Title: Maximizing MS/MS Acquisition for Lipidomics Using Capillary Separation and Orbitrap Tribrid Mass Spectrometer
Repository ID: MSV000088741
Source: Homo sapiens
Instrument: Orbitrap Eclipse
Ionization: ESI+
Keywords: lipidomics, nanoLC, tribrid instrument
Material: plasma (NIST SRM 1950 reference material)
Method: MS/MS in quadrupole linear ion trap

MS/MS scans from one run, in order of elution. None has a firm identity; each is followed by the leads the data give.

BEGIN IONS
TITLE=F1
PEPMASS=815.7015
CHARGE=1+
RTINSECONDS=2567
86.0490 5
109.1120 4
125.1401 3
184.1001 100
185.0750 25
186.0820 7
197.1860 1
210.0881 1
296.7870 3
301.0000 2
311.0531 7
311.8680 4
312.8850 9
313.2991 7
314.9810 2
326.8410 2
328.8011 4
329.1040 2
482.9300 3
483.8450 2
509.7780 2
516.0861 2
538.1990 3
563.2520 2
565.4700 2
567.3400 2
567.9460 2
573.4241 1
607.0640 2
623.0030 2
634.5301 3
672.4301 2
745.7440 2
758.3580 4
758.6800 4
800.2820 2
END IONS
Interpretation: Tentative composition C47H96N2O6P+.

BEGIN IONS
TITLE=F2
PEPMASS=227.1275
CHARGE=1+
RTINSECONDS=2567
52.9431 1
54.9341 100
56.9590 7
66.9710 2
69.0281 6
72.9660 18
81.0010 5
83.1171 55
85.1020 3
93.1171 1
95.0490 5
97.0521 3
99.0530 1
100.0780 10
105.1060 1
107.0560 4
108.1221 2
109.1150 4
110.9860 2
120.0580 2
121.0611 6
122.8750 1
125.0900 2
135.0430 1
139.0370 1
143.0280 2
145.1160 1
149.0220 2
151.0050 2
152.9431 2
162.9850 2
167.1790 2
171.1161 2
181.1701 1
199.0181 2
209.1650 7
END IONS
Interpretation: Tentative composition C12H19O4+. A better scan would help confirm this. Much of the strong signal is not assigned to this ion.

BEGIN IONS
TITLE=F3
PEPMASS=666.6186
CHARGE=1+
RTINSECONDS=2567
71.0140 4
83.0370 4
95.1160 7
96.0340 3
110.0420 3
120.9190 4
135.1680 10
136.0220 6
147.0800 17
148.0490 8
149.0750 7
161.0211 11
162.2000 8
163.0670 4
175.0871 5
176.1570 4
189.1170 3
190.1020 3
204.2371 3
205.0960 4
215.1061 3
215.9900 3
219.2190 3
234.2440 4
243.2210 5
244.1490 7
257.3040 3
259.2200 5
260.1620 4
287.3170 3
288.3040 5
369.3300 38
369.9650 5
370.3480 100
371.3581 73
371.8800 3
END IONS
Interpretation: The ion is C45H80NO2+. A better scan would help confirm this.

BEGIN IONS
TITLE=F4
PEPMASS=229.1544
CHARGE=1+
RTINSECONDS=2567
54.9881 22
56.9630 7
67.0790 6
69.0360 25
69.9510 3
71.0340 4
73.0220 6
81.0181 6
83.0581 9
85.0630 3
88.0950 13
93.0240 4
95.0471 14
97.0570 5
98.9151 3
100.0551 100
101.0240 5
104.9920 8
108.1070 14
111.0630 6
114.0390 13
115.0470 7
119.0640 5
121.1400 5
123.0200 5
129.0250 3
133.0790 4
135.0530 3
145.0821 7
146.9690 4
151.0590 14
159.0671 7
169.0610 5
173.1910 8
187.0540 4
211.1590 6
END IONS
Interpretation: Tentative composition C11H21N2O3+. A better scan would help confirm this. Much of the strong signal is not assigned to this ion.

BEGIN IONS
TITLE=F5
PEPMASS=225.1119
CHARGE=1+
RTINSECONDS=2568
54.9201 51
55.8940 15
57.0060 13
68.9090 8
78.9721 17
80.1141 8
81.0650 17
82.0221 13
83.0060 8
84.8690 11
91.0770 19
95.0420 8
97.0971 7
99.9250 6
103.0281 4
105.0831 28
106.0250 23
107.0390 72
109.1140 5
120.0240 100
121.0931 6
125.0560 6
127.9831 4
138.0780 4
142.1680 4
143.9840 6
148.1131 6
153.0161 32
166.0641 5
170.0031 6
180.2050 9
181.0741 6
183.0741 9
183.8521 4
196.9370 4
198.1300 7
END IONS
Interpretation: The ion is C12H17O4+. A better scan would help confirm this. Much of the strong signal is not assigned to this ion.

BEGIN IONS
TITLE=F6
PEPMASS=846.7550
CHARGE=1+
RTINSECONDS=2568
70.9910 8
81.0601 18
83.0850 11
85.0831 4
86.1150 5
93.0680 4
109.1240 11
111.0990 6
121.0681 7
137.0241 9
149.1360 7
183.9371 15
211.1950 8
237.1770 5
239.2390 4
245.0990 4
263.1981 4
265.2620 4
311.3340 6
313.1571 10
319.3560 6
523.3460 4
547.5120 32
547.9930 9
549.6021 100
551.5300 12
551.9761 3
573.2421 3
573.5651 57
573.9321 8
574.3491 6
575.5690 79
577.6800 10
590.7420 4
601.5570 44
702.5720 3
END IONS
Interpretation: Tentative composition C53H100NO6+.

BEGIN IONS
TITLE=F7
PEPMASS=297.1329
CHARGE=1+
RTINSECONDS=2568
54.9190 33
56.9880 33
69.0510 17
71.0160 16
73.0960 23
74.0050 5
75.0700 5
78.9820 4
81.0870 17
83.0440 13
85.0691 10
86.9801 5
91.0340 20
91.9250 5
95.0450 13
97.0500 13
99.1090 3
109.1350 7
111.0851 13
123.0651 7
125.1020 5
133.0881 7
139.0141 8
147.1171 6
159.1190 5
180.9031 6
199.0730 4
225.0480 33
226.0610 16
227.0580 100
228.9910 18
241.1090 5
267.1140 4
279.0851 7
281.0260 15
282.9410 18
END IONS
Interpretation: No confident match or formula.

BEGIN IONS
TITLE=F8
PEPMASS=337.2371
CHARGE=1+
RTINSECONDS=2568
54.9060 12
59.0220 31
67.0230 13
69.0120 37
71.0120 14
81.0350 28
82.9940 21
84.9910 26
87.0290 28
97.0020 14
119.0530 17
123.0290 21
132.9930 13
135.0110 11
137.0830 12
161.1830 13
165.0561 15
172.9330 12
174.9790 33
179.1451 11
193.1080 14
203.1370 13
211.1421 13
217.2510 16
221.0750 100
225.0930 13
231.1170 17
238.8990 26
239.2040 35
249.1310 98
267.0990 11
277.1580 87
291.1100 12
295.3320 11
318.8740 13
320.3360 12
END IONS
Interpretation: Tentative composition C20H33O4+. Much of the strong signal is not assigned to this ion.

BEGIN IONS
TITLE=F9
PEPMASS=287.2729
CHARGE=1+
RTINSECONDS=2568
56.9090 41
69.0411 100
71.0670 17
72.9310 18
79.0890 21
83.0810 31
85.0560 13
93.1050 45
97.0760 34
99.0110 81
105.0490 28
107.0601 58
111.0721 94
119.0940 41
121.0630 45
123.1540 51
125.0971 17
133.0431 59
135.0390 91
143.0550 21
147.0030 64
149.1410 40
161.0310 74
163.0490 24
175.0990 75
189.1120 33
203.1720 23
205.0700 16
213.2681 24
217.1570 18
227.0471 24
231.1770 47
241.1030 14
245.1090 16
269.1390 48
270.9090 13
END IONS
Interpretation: Unassigned.

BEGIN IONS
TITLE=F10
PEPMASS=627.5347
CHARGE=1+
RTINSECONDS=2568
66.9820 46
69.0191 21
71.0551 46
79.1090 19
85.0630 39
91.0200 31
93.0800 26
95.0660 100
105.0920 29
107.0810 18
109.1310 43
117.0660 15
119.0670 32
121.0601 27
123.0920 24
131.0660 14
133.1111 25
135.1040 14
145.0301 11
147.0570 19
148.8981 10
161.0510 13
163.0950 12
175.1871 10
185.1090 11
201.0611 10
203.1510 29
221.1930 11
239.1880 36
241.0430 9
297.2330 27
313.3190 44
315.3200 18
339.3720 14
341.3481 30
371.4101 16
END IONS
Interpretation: Unassigned.

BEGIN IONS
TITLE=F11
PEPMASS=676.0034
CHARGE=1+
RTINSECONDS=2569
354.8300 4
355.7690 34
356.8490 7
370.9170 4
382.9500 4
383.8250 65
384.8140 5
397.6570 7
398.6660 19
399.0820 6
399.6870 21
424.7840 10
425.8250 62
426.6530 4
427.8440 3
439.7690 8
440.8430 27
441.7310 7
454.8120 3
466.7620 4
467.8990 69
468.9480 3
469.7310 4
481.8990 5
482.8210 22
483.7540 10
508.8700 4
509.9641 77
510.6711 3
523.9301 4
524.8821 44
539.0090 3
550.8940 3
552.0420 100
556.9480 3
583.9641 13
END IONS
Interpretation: Likely inorganic or metal-containing ion.

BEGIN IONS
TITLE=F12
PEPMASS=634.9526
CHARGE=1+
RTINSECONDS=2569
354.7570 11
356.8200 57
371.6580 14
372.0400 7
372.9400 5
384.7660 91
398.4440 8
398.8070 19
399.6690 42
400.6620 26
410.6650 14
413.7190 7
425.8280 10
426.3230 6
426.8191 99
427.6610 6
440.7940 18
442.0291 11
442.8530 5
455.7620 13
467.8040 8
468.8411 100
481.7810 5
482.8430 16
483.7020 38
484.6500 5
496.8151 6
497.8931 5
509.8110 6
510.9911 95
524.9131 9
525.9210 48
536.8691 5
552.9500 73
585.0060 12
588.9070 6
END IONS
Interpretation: Likely inorganic or metal-containing ion.

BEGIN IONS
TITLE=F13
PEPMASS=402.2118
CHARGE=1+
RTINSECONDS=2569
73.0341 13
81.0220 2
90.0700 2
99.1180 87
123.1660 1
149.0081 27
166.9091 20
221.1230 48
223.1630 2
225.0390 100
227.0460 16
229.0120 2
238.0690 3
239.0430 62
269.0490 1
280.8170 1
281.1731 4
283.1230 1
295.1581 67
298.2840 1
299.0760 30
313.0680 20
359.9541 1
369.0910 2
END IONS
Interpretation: Likely siloxane background ion. A better scan would help confirm this.

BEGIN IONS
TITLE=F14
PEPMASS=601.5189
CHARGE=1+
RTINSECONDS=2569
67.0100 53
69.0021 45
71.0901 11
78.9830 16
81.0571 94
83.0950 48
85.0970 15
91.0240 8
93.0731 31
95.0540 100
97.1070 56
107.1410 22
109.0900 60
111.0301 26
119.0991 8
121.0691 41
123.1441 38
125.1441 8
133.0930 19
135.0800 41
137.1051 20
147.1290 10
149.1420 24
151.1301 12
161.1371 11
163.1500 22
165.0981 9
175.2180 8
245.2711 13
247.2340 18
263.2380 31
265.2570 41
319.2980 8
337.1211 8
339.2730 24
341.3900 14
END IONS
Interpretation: Main product ions: 319.2980 C22H39O+, 135.0800 C9H11O+. Tentative composition C39H69O4+.

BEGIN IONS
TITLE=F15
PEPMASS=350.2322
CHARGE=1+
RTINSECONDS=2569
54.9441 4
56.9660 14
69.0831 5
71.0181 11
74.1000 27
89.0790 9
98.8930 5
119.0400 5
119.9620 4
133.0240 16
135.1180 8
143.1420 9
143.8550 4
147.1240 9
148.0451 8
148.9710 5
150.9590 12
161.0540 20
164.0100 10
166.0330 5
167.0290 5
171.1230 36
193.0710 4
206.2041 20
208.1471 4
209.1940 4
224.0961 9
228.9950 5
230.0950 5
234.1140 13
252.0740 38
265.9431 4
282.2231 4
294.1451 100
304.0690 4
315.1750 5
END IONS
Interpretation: No confident match or formula.

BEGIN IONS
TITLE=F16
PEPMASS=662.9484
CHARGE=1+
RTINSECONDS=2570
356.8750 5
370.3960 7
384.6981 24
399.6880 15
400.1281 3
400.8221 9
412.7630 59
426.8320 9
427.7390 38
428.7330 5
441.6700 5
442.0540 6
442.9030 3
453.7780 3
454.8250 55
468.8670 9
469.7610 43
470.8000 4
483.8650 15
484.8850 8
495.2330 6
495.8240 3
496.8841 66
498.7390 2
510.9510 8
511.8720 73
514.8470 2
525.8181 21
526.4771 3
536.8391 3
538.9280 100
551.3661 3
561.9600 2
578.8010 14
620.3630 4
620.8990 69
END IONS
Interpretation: Likely inorganic or metal-containing ion.
